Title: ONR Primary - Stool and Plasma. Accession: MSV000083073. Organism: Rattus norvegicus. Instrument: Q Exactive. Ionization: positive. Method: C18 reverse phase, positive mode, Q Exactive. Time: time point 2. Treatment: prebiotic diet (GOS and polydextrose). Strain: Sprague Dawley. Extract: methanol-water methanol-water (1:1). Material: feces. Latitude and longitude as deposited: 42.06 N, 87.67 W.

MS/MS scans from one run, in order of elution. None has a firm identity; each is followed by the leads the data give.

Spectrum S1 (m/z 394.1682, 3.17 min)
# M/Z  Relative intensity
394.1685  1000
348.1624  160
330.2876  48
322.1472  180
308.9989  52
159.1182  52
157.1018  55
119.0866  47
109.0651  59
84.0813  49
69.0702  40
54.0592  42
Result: Neutral losses: CH2O2 to 348.1624. By mass alone: 157.1018 C12H13+, 109.0651 C7H9O+, 84.0813 C5H10N+, 69.0702 C5H9+.

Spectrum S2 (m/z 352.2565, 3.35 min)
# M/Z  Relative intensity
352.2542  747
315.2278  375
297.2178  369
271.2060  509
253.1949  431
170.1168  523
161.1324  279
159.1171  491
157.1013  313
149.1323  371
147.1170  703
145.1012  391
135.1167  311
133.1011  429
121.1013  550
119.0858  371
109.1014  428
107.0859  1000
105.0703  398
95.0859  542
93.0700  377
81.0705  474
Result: By mass alone: 149.1323 C11H17+, 147.1170 C11H15+, 145.1012 C11H13+, 135.1167 C10H15+, 133.1011 C10H13+, 121.1013 C9H13+, 119.0858 C9H11+, 109.1014 C8H13+, 107.0859 C8H11+, 105.0703 C8H9+, 95.0859 C7H11+, 93.0700 C7H9+, 81.0705 C6H9+.

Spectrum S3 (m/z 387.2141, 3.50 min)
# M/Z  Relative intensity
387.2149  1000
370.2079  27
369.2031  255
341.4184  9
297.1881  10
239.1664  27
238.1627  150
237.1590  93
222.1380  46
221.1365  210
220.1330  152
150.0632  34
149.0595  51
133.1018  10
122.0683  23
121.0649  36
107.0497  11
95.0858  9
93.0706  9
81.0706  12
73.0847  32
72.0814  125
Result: The ion is C21H32NaO5+. This ion alone may not settle the call.

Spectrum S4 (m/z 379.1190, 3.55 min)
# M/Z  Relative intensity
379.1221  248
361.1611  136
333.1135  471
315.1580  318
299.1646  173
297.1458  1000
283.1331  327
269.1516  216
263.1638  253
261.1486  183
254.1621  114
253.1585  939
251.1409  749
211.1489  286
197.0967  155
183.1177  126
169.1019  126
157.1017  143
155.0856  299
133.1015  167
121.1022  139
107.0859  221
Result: Neutral losses: CH2O2 to 333.1135. By mass alone: 169.1019 C13H13+, 157.1017 C12H13+, 155.0856 C12H11+, 133.1015 C10H13+, 107.0859 C8H11+.

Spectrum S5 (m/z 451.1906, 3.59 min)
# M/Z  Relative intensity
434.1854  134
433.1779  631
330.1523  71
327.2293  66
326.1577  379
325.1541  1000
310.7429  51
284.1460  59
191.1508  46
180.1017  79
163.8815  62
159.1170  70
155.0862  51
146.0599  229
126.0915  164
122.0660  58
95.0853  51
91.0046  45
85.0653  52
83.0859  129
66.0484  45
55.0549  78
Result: By mass alone: 159.1170 C12H15+, 155.0862 C12H11+, 126.0915 C7H12NO+, 95.0853 C7H11+, 85.0653 C5H9O+, 83.0859 C6H11+.

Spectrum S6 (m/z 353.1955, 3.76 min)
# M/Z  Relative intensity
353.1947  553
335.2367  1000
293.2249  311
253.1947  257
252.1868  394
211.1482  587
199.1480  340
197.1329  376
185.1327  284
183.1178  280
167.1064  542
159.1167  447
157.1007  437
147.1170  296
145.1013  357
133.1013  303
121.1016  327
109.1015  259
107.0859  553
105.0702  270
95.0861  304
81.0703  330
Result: Tentative composition C19H29O6+. Estimated probability 0.80.
Fragment ions: 81.0703 C6H9+ | 95.0861 C7H11+ | 105.0702 C8H9+ | 107.0859 C8H11+ | 109.1015 C8H13+ | 121.1016 C9H13+ | 133.1013 C10H13+ | 145.1013 C11H13+ | 147.1170 C11H15+ | 157.1007 C12H13+ | 159.1167 C12H15+ | 167.1064 C10H15O2+ | 183.1178 C14H15+ | 185.1327 C14H17+ | 199.1480 C15H19+ | 211.1482 C16H19+ | 353.1947 C19H29O6+ (precursor)

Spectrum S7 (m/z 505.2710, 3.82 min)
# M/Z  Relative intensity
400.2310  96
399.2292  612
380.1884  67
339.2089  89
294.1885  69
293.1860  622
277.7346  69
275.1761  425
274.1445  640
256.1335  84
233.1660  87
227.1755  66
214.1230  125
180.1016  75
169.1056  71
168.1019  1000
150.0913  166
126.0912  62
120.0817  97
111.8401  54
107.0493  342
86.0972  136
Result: Tentative composition C30H37N2O5+. Estimated probability 0.77.
Fragment ions: 86.0972 C5H12N+ | 107.0493 C7H7O+ | 120.0817 C8H10N+ | 126.0912 C7H12NO+ | 150.0913 C9H12NO+ | 168.1019 C9H14NO2+ | 180.1016 C10H14NO2+ | 214.1230 C14H16NO+ | 227.1755 C12H23N2O2+ | 233.1660 C14H21N2O+ | 256.1335 C16H18NO2+ | 274.1445 C16H20NO3+ | 275.1761 C16H23N2O2+ | 293.1860 C16H25N2O3+ | 399.2292 C23H31N2O4+

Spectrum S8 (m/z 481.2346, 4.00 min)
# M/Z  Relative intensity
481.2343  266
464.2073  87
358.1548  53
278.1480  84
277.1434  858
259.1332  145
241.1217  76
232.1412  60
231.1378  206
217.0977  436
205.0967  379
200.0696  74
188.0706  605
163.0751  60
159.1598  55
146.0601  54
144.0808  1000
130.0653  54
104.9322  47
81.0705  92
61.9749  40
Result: By mass alone: 144.0808 C10H10N+, 130.0653 C9H8N+, 81.0705 C6H9+.

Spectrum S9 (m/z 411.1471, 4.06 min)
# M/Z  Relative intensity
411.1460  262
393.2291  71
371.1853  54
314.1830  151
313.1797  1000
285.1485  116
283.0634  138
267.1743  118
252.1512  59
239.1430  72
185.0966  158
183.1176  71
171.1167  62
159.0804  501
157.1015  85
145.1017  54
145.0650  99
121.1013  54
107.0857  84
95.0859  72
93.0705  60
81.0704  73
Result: C20H27O7S+; most likely C20H26O7S as [M+H]+. No structure assigned. Estimated probability 0.75.
Fragment ions: 81.0704 C6H9+ | 93.0705 C7H9+ | 95.0859 C7H11+ | 107.0857 C8H11+ | 121.1013 C9H13+ | 145.0650 C10H9O+ | 145.1017 C11H13+ | 157.1015 C12H13+ | 159.0804 C11H11O+ | 171.1167 C13H15+ | 183.1176 C14H15+ | 185.0966 C13H13O+ | 239.1430 C17H19O+ | 267.1743 C19H23O+ | 283.0634 C13H15O5S+ | 285.1485 C18H21O3+ | 313.1797 C20H25O3+ (loss of H2O4S) | 411.1460 C20H27O7S+ (precursor)
Structure candidates for C20H26O7S [M+H]+, most likely first: 0.12 CC(C)(OS(=O)(=O)O)c1ccc2c(c1)C(=O)CC1C(C)(C(=O)O)CCCC21C (in silico) | 0.04 CC(COS(=O)(=O)O)c1ccc2c(c1)C(=O)CC1C(C)(C(=O)O)CCCC21C (in silico) | 0.84 none of these

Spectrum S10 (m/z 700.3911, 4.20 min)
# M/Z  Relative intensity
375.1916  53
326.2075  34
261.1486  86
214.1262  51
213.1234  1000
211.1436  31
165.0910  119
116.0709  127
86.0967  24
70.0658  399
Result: By mass alone: 116.0709 C5H10NO2+, 70.0658 C4H8N+.

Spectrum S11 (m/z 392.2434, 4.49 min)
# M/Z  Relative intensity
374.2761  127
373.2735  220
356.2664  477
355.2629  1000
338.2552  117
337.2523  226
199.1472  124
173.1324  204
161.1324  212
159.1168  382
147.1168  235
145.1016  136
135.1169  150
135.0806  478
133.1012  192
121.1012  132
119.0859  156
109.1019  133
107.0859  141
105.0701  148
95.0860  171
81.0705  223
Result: Tentative composition C22H34NO5+. A better scan would help confirm this. Estimated probability 0.88.
Fragment ions: 81.0705 C6H9+ | 95.0860 C7H11+ | 105.0701 C8H9+ | 107.0859 C8H11+ | 109.1019 C8H13+ | 119.0859 C9H11+ | 121.1012 C9H13+ | 133.1012 C10H13+ | 135.0806 C9H11O+ | 135.1169 C10H15+ | 145.1016 C11H13+ | 147.1168 C11H15+ | 159.1168 C12H15+ | 161.1324 C12H17+ | 173.1324 C13H17+

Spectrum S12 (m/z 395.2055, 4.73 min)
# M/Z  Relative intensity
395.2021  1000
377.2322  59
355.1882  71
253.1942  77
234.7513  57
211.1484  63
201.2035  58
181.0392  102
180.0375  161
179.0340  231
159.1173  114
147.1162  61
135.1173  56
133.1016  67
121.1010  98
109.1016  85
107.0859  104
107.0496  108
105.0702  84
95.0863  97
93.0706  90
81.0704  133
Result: By mass alone: 159.1173 C12H15+, 135.1173 C10H15+, 133.1016 C10H13+, 121.1010 C9H13+, 109.1016 C8H13+, 107.0859 C8H11+, 107.0496 C7H7O+, 105.0702 C8H9+, 95.0863 C7H11+, 93.0706 C7H9+, 81.0704 C6H9+.

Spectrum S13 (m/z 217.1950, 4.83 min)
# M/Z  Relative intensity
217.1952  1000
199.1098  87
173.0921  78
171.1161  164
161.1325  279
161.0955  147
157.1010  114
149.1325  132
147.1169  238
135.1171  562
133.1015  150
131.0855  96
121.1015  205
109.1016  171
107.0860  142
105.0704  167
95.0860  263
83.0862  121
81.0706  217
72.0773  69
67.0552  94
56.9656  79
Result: The ion is C16H25+. A better scan would help confirm this. Estimated probability 0.98.
Fragment ions: 67.0552 C5H7+ | 81.0706 C6H9+ | 83.0862 C6H11+ | 95.0860 C7H11+ | 105.0704 C8H9+ | 107.0860 C8H11+ | 109.1016 C8H13+ | 121.1015 C9H13+ (loss of C7H12) | 131.0855 C10H11+ (loss of C6H14) | 133.1015 C10H13+ (loss of C6H12) | 135.1171 C10H15+ (loss of C6H10) | 147.1169 C11H15+ (loss of C5H10) | 149.1325 C11H17+ (loss of C5H8) | 161.1325 C12H17+ (loss of C4H8) | 217.1952 C16H25+ (precursor)

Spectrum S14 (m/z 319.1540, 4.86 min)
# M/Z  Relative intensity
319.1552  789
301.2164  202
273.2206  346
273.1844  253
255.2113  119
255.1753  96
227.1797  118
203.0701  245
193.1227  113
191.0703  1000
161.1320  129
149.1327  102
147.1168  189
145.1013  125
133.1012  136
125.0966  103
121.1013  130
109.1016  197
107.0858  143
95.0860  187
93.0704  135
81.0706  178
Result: C18H23O5+; most likely C18H22O5 as [M+H]+. No structure assigned. Estimated probability 0.75.
Fragment ions: 81.0706 C6H9+ | 93.0704 C7H9+ | 95.0860 C7H11+ | 107.0858 C8H11+ | 109.1016 C8H13+ | 121.1013 C9H13+ | 125.0966 C8H13O+ | 133.1012 C10H13+ | 145.1013 C11H13+ | 147.1168 C11H15+ | 149.1327 C11H17+ | 161.1320 C12H17+ | 191.0703 C11H11O3+ | 193.1227 C12H17O2+ | 203.0701 C12H11O3+ | 319.1552 C18H23O5+ (precursor)

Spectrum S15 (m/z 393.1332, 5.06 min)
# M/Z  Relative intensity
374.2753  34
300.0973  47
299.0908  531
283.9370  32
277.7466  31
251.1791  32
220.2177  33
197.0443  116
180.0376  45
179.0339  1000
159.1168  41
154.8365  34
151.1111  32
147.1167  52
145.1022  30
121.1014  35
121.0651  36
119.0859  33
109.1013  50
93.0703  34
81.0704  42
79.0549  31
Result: C23H21O6+; most likely C23H20O6 as [M+H]+. No structure assigned. Likely class: Diarylheptanoids. Estimated probability 0.86.
Fragment ions: 81.0704 C6H9+ | 109.1013 C8H13+ | 147.1167 C11H15+ | 159.1168 C12H15+ | 179.0339 C9H7O4+ | 197.0443 C9H9O5+
Structure candidates for C23H20O6 [M+H]+, most likely first: 0.07 COc1cc(O)c(Cc2ccccc2O)c(O)c1C(=O)C=Cc1ccc(O)cc1 | 0.04 COc1cc(O)c(Cc2ccccc2O)c2c1C(=O)CC(c1ccc(O)cc1)O2 (in silico) | 0.04 Methylphelligrin B, COc1cc(O)c2c(c1Cc1ccccc1O)OC(c1ccc(O)cc1)CC2=O | 0.85 none of these

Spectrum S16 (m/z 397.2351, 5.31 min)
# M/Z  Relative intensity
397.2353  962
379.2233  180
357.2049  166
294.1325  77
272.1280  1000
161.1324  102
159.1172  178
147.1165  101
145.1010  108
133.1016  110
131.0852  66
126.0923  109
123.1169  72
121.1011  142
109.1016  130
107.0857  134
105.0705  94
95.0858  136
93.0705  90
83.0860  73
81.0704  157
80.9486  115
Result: Tentative composition C23H34NaO4+. This ion alone may not settle the call. Estimated probability 0.73.
Fragment ions: 81.0704 C6H9+ | 83.0860 C6H11+ | 93.0705 C7H9+ | 95.0858 C7H11+ | 105.0705 C8H9+ | 107.0857 C8H11+ | 109.1016 C8H13+ | 121.1011 C9H13+ | 123.1169 C9H15+ | 131.0852 C10H11+ | 133.1016 C10H13+ | 145.1010 C11H13+ | 147.1165 C11H15+ | 159.1172 C12H15+ | 161.1324 C12H17+ | 357.2049 C20H30NaO4+ (loss of C3H4) | 397.2353 C23H34NaO4+ (precursor)

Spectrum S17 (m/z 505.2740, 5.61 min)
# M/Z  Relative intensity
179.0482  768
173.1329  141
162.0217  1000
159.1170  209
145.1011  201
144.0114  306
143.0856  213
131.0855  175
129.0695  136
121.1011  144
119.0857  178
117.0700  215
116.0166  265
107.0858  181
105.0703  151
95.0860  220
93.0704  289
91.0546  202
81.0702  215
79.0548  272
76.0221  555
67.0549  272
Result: Tentative composition C27H41N2O5S+. Estimated probability 0.64.
Fragment ions: 67.0549 C5H7+ | 76.0221 C2H6NS+ | 79.0548 C6H7+ | 81.0702 C6H9+ | 91.0546 C7H7+ | 93.0704 C7H9+ | 95.0860 C7H11+ | 105.0703 C8H9+ | 107.0858 C8H11+ | 116.0166 C4H6NOS+ | 117.0700 C9H9+ | 119.0857 C9H11+ | 121.1011 C9H13+ | 129.0695 C10H9+ | 131.0855 C10H11+ | 143.0856 C11H11+ | 144.0114 C5H6NO2S+ | 145.1011 C11H13+ | 159.1170 C12H15+ | 162.0217 C5H8NO3S+ | 173.1329 C13H17+ | 179.0482 C5H11N2O3S+

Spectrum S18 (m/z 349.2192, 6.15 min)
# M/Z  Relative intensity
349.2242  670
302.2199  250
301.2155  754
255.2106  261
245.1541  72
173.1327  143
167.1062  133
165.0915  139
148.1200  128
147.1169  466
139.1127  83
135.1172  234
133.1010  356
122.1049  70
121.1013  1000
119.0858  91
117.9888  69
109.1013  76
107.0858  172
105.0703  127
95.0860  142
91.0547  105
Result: Neutral losses: CH4S to 301.2155. By mass alone: 173.1327 C13H17+, 165.0915 C10H13O2+, 147.1169 C11H15+, 135.1172 C10H15+, 133.1010 C10H13+, 121.1013 C9H13+, 119.0858 C9H11+, 109.1013 C8H13+, 107.0858 C8H11+, 105.0703 C8H9+, 95.0860 C7H11+, 91.0547 C7H7+.

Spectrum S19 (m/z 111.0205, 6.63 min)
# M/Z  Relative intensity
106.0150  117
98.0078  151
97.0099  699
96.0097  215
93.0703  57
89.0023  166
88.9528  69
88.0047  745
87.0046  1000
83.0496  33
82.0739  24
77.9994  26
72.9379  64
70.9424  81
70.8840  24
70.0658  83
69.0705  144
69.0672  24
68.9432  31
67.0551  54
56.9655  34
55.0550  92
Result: Not annotated.

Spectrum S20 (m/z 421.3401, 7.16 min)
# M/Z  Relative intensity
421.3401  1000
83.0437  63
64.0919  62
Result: The ion is C23H46N2NaO3+. This ion alone may not settle the call.

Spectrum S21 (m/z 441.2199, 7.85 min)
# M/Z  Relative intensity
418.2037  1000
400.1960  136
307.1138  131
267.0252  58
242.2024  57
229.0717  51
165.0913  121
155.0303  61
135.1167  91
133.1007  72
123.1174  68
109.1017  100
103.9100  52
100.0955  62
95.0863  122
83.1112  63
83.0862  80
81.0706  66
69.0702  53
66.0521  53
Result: By mass alone: 135.1167 C10H15+, 123.1174 C9H15+, 109.1017 C8H13+, 95.0863 C7H11+, 83.0862 C6H11+, 81.0706 C6H9+, 69.0702 C5H9+.
